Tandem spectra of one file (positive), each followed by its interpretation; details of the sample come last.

dict(title="F1", prec_mz=260.1636, data=[(260.1643, 1000, "C16H22NO2+ precursor"), (175.0626, 756), (176.0599, 123), (148.0666, 105), (159.0725, 103), (258.1431, 95), (188.0699, 94, "C11H10NO2+ (C5H12 lost)"), (189.0746, 86), (186.0613, 84), (144.0456, 55, "C9H6NO+ (C7H16O lost)")])
Result: C16H22NO2+; most likely C16H21NO2 as [M+H]+. No structure assigned. Confidence 0.86. tR 6.7 min.
Ranked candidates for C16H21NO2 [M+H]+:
- 0.14 2-heptyl-3-hydroxy-4(1H)-Quinolone, CCCCCCCc1nc2ccccc2c(O)c1O
- 0.86 something else

dict(title="F2", prec_mz=718.5345, data=[(577.5192, 1000, "C37H69O4+ (C2H8NO4P lost)"), (575.5031, 379, "C37H67O4+ (C2H10NO4P lost)"), (578.5238, 360), (97.0988, 162), (85.0964, 130), (280.2620, 125, "C18H34NO+"), (716.4653, 125), (288.1924, 102), (339.2978, 102), (576.5036, 91)])
Result: C39H77NO8P+; most likely C39H76NO8P as [M+H]+. No structure assigned. Confidence 0.95. tR 7.0 min.

dict(title="F3", prec_mz=718.5351, data=[(577.5162, 1000, "C37H69O4+ (C2H8NO4P lost)"), (575.4987, 851), (578.5198, 641), (149.1328, 188, "C11H17+"), (339.2920, 180), (308.2894, 171), (95.0805, 169), (576.5021, 155), (237.2178, 141), (151.1458, 98)])
Result: C39H77NO8P+; most likely C39H76NO8P as [M+H]+. No structure assigned. Likely class: Glycerophospholipids. A better scan would help confirm this. Confidence 0.85. tR 6.6 min.

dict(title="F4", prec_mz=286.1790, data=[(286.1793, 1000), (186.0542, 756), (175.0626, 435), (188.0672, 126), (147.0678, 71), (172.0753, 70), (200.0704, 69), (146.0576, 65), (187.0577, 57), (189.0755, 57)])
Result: Likely calcium adduct ion: CaC15H29NNa+. Confidence 0.79. tR 6.9 min.

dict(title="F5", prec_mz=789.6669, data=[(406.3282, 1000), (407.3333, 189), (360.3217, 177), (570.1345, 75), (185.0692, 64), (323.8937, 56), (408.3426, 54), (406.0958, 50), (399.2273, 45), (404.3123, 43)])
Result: Best ion formula, uncertain: C46H90N2NaO6+. A better scan would help confirm this. Confidence 0.73. tR 6.6 min.

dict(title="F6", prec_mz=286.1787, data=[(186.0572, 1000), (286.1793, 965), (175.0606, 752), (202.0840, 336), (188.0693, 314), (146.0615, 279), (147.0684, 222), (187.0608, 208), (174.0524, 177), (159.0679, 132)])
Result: C18H24NO2+; most likely C18H23NO2 as [M+H]+. No structure assigned. Much of the strong signal is not assigned to this ion. tR 6.7 min.

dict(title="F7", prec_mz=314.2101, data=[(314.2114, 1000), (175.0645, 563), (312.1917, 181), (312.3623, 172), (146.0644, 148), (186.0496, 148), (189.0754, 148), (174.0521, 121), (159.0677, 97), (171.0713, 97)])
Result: Best ion formula, uncertain: C20H28NO2+. A better scan would help confirm this. tR 7.0 min.

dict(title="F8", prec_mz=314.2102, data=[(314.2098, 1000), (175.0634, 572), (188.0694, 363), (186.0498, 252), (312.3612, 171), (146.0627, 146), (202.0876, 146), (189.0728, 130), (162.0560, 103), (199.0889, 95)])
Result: C20H28NO2+; most likely C20H27NO2 as [M+H]+. No structure assigned. tR 6.9 min.

dict(title="F9", prec_mz=718.5330, data=[(577.5176, 1000, "C37H69O4+ (C2H8NO4P lost)"), (575.5038, 670, "C37H67O4+ (C2H10NO4P lost)"), (239.2343, 327, "C16H31O+"), (265.2539, 290, "C18H33O+"), (576.5082, 290), (313.2731, 276, "C19H37O3+"), (578.5228, 215), (579.5323, 205), (675.2504, 172), (237.2159, 135)])
Result: Probably PE 34:1, C39H76NO8P, as [M+H]+. Confidence 0.78. tR 6.7 min.

dict(title="F10", prec_mz=718.5330, data=[(577.5176, 1000, "C37H69O4+ (C2H8NO4P lost)"), (575.5078, 496, "C37H67O4+ (C2H10NO4P lost)"), (576.5097, 271, "C33H71NO4P+ (C6H6O4 lost)"), (265.2415, 222), (308.2968, 218, "C20H38NO+"), (578.5267, 218, "C33H73NO4P+ (C6H4O4 lost)"), (313.1777, 207), (311.2669, 169), (195.8440, 162), (95.0870, 135, "C7H11+")])
Result: C39H77NO8P+; most likely C39H76NO8P as [M+H]+. No structure assigned. Confidence 0.75. tR 6.8 min.

dict(title="F11", prec_mz=468.4381, data=[(368.3471, 1000), (311.2947, 614, "C20H39O2+ (C9H19NO lost)"), (328.3206, 356, "C20H42NO2+ (C9H16O lost)"), (468.4319, 249), (369.3589, 174), (312.2949, 119), (85.0611, 110), (412.3924, 101), (466.3327, 87), (370.3595, 81)])
Result: Likely CCCCCCCCCCCCCCCCCC(=O)OCCN1C(C)(C)CC(O)CC1(C)C or a close isomer (C29H57NO3, [M+H]+). Likely class: Fatty Acyls. Confidence 0.74. tR 7.0 min.
Ranked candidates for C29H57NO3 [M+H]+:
- 0.74 CCCCCCCCCCCCCCCCCC(=O)OCCN1C(C)(C)CC(O)CC1(C)C
- 0.26 something else

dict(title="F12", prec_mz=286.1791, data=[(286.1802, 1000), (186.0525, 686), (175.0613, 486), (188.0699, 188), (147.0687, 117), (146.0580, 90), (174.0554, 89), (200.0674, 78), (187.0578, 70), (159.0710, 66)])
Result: Likely calcium adduct ion: CaC15H29NNa+. Confidence 0.79. tR 7.0 min.

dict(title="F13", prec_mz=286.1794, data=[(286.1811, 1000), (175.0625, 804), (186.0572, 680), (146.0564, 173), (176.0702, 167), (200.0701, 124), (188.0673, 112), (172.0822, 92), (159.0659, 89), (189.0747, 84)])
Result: C18H24NO2+; most likely C18H23NO2 as [M+H]+. No structure assigned. tR 6.6 min.

dict(title="F14", prec_mz=718.5345, data=[(577.5194, 1000, "C37H69O4+ (C2H8NO4P lost)"), (578.5219, 373), (575.5036, 328, "C37H67O4+ (C2H10NO4P lost)"), (576.5085, 143), (288.1927, 141), (313.2736, 116, "C19H37O3+"), (579.5236, 114), (282.2780, 97, "C18H36NO+"), (95.0797, 95), (239.2287, 93)])
Result: C39H77NO8P+; most likely C39H76NO8P as [M+H]+. No structure assigned. Confidence 0.95. tR 7.0 min.

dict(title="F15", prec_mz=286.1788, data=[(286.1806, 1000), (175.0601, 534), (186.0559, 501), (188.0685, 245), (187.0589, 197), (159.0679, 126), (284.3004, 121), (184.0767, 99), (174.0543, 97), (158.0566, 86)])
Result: Best ion formula, uncertain: C18H24NO2+. A better scan would help confirm this. tR 6.6 min.

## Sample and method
Source: Pseudomonas aeruginosa
Acquired on: microTOF LC
Strain: PA14
Extract: ethyl acetate/methanol
Genotype: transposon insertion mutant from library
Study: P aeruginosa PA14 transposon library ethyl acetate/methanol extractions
